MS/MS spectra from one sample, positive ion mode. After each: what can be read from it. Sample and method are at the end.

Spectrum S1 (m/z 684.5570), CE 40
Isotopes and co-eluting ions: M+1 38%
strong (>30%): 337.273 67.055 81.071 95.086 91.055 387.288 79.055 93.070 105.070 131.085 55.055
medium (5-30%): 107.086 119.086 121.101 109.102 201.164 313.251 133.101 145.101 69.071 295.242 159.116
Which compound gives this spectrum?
Ion formula C43H74NO5+; adduct and structure open. Likely class: Glycerolipids. tR 569 s.
Fragment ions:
  295.242 C22H31+
  201.164 C15H21+
  145.101 C11H13+
  133.101 C10H13+
  131.085 C10H11+
  121.101 C9H13+
  119.086 C9H11+
  109.102 C8H13+
  107.086 C8H11+
  105.070 C8H9+
  95.086 C7H11+
  93.070 C7H9+
  91.055 C7H7+
  81.071 C6H9+
  79.055 C6H7+
  69.071 C5H9+
  67.055 C5H7+
  55.055 C4H7+

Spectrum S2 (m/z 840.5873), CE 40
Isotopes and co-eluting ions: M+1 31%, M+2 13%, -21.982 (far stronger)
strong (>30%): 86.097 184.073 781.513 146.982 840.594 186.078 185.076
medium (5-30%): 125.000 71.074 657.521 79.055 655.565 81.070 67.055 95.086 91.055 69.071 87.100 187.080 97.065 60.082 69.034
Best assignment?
Ion formula probably C48H84NNaO7P+. Likely class: Glycerophospholipids. tR 569 s.
Fragment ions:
  840.594 C48H84NNaO7P+ (precursor)
  781.513 C45H75NaO7P+ (loss of C3H9N)
  186.078 C8H12NO4+
  146.982 C2H5NaO4P+
  97.065 C6H9O+
  95.086 C7H11+
  91.055 C7H7+
  86.097 C5H12N+
  81.070 C6H9+
  79.055 C6H7+
  69.071 C5H9+
  69.034 C4H5O+
  67.055 C5H7+
  60.082 C3H10N+

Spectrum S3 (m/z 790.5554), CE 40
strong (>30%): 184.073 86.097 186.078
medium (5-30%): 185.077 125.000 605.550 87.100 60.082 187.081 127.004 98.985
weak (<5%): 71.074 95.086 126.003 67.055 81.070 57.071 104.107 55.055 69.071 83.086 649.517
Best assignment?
Ion C42H81NO10P+, likely [M+H]+ of C42H80NO10P; structure open. Likely class: Glycerophospholipids. The spectrum may be mixed. tR 569 s.
Fragment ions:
  605.550 C39H73O4+
  186.078 C8H12NO4+
  184.073 C5H15NO4P+
  125.000 C2H6O4P+
  98.985 H4O4P+
  86.097 C5H12N+
  60.082 C3H10N+

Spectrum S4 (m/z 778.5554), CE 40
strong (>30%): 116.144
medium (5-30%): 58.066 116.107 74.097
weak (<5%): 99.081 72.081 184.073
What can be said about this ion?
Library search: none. Formula: undetermined. By mass alone: 116.144 C7H18N+, 74.097 C4H12N+, 58.066 C3H8N+. The spectrum may be mixed. tR 571 s.

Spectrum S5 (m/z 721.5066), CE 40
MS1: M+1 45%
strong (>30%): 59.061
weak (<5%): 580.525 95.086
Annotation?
Ion formula probably C44H70N2O4P+. This ion alone may not settle the call. tR 571 s.
Fragment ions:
  59.061 C2H7N2+

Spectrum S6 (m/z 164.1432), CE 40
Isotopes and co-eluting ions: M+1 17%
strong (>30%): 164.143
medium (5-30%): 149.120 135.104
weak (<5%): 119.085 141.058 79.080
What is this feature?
Ion C11H18N+, likely [M+H]+ of C11H17N; structure open. tR 572 s.
Candidates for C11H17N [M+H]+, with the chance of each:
  6% 3,3-dimethyl-5,6,7,8-tetrahydro-2H-quinoline, CC1(C)C=C2CCCCC2=NC1
  6% 5-ethenyl-6-ethyl-N-methylcyclohexa-1,5-dien-1-amine, C=CC1=C(CC)C(NC)=CCC1
  5% 7-ethyl-N,N-dimethylcyclohepta-1,4,6-trien-1-amine, CCC1=CC=CCC=C1N(C)C
  4% 2,4,6-triethylpyridine, CCc1cc(CC)nc(CC)c1
  79% none of these
Fragment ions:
  164.143 C11H18N+ (precursor)
  149.120 C10H15N+•
  135.104 C9H13N+•
  119.085 C9H11+ (loss of C2H7N)

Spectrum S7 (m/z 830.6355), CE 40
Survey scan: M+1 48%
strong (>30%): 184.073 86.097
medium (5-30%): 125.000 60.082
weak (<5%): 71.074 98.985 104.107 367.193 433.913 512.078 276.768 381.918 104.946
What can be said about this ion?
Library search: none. Formula: undetermined. By mass alone: 86.097 C5H12N+, 60.082 C3H10N+. tR 572 s.

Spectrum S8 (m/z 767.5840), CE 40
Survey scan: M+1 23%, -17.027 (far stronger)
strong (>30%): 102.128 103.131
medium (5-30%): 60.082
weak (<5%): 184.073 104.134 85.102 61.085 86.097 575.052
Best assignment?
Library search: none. Formula: undetermined. By mass alone: 102.128 C6H16N+, 60.082 C3H10N+. tR 572 s.

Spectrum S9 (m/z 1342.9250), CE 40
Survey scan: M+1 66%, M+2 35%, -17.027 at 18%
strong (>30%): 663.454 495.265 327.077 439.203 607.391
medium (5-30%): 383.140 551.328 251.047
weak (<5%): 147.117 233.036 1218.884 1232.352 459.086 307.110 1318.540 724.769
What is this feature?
Ion C84H130NO8P2+, likely [2M+NH4]+ of C42H63O4P; structure open. This ion alone may not settle the call. tR 573 s.

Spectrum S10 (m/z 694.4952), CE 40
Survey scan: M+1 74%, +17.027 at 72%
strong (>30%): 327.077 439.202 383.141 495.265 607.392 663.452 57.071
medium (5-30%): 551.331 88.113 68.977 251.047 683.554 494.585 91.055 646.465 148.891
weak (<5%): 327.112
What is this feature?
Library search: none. Formula: undetermined. By mass alone: 91.055 C7H7+, 88.113 C5H14N+, 57.071 C4H9+. tR 573 s.

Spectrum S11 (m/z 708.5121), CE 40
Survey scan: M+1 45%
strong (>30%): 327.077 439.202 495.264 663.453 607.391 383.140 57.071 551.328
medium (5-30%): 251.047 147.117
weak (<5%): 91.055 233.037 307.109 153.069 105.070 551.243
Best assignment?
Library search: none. Formula: undetermined. By mass alone: 147.117 C11H15+, 57.071 C4H9+. tR 574 s.

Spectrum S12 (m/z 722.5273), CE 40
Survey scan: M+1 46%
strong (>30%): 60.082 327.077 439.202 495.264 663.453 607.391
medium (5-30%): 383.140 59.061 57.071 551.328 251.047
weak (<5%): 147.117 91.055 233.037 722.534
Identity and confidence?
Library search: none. Formula: undetermined. By mass alone: 60.082 C3H10N+, 59.061 C2H7N2+, 57.071 C4H9+. tR 574 s.

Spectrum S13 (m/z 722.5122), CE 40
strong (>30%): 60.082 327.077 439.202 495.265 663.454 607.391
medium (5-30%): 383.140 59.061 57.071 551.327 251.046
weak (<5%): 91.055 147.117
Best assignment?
Ion formula C43H73KNO5+; adduct and structure open. This ion alone may not settle the call. Some main peaks are unassigned, so the spectrum may be mixed. The spectrum may be mixed. tR 574 s.

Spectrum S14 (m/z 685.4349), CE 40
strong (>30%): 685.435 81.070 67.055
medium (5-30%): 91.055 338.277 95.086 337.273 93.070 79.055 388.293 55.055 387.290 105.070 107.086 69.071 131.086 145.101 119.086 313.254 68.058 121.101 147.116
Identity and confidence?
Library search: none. Formula: undetermined. By mass alone: 145.101 C11H13+, 131.086 C10H11+, 121.101 C9H13+, 119.086 C9H11+, 107.086 C8H11+, 105.070 C8H9+, 95.086 C7H11+, 93.070 C7H9+, 91.055 C7H7+, 81.070 C6H9+, 79.055 C6H7+, 69.071 C5H9+, 67.055 C5H7+, 55.055 C4H7+. The spectrum may be mixed. tR 576 s.

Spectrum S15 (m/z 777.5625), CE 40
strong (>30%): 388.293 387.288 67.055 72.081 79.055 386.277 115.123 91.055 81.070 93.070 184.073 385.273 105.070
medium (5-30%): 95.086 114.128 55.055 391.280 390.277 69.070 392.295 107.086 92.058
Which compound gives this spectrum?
Ion formula probably C45H79NO7P+. What was isolated is the M+1 isotope of that ion. tR 576 s.

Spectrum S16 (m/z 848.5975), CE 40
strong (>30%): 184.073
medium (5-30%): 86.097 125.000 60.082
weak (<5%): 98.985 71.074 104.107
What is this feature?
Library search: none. Formula: undetermined. By mass alone: 86.097 C5H12N+, 60.082 C3H10N+. The spectrum may be mixed. tR 576 s.

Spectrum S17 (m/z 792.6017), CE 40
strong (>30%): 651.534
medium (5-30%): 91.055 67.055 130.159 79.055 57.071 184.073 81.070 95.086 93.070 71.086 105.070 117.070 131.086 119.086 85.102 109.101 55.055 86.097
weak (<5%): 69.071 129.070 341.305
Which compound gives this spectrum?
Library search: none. Formula: undetermined. By mass alone: 131.086 C10H11+, 130.159 C8H20N+, 119.086 C9H11+, 117.070 C9H9+, 109.101 C8H13+, 105.070 C8H9+, 95.086 C7H11+, 93.070 C7H9+, 91.055 C7H7+, 86.097 C5H12N+, 85.102 C6H13+, 81.070 C6H9+, 79.055 C6H7+, 71.086 C5H11+, 67.055 C5H7+, 57.071 C4H9+, 55.055 C4H7+. The spectrum may be mixed. tR 576 s.

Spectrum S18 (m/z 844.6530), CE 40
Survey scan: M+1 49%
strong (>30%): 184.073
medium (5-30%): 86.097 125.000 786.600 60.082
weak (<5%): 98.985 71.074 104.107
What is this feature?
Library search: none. Formula: undetermined. By mass alone: 86.097 C5H12N+, 60.082 C3H10N+. tR 577 s.

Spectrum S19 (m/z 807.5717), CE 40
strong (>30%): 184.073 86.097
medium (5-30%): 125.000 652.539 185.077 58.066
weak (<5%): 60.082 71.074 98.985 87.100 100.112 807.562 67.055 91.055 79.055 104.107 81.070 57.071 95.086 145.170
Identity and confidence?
Likely the lipid PC 38:6 (C46H80NO8P, [M+H]+). What was isolated is the M+1 isotope of that ion. tR 578 s.

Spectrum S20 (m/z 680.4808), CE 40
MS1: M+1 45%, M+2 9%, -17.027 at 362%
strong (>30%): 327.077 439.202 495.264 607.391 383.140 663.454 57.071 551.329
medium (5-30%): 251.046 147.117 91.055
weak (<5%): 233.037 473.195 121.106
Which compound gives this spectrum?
[M+NH4]+ of C42H63O4P, probably Tris(2,4-di-tert-butylphenyl)phosphate, CC(C)(C)c1ccc(OP(=O)(Oc2ccc(C(C)(C)C)cc2C(C)(C)C)Oc2ccc(C(C)(C)C)cc2C(C)(C)C)c(C(C)(C)C)c1. Likely class: Organic phosphoric acids and derivatives. tR 578 s.
Candidates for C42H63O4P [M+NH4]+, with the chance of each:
  71% Tris(2,4-di-tert-butylphenyl)phosphate, CC(C)(C)c1ccc(OP(=O)(Oc2ccc(C(C)(C)C)cc2C(C)(C)C)Oc2ccc(C(C)(C)C)cc2C(C)(C)C)c(C(C)(C)C)c1
  29% none of these
Fragment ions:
  663.454 C42H64O4P+ (loss of NH3)
  607.391 C38H56O4P+ (loss of C4H11N)
  551.329 C34H48O4P+
  383.140 C22H24O4P+
  327.077 C18H16O4P+
  251.046 C12H12O4P+
  147.117 C11H15+
  91.055 C7H7+
  57.071 C4H9+

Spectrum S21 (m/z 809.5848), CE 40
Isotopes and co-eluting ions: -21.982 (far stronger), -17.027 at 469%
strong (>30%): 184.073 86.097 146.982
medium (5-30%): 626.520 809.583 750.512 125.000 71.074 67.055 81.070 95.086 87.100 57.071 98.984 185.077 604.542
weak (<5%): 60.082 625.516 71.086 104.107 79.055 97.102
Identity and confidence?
Ion formula probably C45H82N2O8P+. This ion alone may not settle the call. tR 579 s.
Fragment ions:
  809.583 C45H82N2O8P+ (precursor)
  750.512 C42H73NO8P+ (loss of C3H9N)
  184.073 C5H15NO4P+
  125.000 C2H6O4P+
  98.984 H4O4P+
  95.086 C7H11+
  86.097 C5H12N+
  81.070 C6H9+
  67.055 C5H7+
  60.082 C3H10N+
  57.071 C4H9+

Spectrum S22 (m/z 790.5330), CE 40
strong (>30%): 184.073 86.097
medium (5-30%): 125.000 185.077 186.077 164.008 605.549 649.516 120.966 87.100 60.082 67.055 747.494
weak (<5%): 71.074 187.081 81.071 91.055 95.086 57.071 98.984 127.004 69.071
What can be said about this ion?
Ion formula probably C45H77NO8P+. Likely class: Glycerophospholipids. The spectrum may be mixed. tR 579 s.
Fragment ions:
  747.494 C43H72O8P+ (loss of C2H5N)
  605.549 C39H73O4+
  184.073 C5H15NO4P+
  125.000 C2H6O4P+
  98.984 H4O4P+
  95.086 C7H11+
  91.055 C7H7+
  86.097 C5H12N+
  81.071 C6H9+
  67.055 C5H7+
  60.082 C3H10N+
  57.071 C4H9+

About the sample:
Organism or sample type: Mus musculus
Instrument: Thermo Q Exactive Plus Orbitrap
Sample metadata: material: heart; treatment: sham surgery (control); time: 3 days post-surgery; method: positive ion mode, reversed phase C18; genotype: Fgf21 floxed control (wild type); timepoint: 3 Days
Dataset: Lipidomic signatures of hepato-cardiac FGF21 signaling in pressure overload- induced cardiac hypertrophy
